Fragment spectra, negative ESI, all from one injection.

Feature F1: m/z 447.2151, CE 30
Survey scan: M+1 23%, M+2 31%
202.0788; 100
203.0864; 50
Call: C24H27N6O3-; most likely C24H28N6O3 as [M-H]-. No structure assigned. RT 77 s.

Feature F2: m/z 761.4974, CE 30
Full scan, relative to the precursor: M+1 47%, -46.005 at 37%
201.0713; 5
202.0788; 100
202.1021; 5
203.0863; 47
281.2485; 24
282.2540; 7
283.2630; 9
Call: Best ion formula, uncertain: C40H74O11P-. This ion alone may not settle the call. RT 77 s.
Peaks:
- 281.2485: C18H33O2-
- 283.2630: C18H35O2-

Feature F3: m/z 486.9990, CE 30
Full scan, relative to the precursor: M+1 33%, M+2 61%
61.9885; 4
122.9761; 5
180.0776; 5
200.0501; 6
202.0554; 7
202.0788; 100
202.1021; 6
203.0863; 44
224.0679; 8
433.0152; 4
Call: Likely copper adduct ion: CuC18H18NO9S-. RT 78 s.

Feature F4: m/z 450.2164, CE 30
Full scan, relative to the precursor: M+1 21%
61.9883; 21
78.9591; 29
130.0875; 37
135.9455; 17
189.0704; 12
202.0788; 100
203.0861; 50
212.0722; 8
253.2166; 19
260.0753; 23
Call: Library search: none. Formula: undetermined. RT 78 s.

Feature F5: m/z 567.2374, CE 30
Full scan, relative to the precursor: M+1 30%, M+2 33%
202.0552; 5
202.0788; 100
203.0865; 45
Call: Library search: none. Candidate ion formulas, none certain: C29H40ClO9-, score 0.09. RT 78 s.

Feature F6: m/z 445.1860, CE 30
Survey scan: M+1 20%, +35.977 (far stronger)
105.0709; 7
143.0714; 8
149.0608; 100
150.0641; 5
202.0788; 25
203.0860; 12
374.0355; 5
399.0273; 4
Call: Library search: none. Formula: undetermined. RT 79 s.

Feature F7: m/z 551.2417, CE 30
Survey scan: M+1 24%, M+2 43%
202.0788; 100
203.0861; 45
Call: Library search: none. Candidate ion formulas, none certain: C29H40ClO8-, score 0.10. RT 79 s.

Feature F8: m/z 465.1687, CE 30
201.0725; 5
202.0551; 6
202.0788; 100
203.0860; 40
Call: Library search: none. Candidate ion formulas, none certain: C22H29N2O7S-, score 0.20. The spectrum may be mixed. RT 79 s.

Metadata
Instrument: Thermo Orbitrap Exploris 120
Sample: run type: pooled QC; material: Tumor cells; chromatography: HILIC; ACQUITY UPLC BEH Amide (150 x 2.1 mm, 1.7 μm)
Title: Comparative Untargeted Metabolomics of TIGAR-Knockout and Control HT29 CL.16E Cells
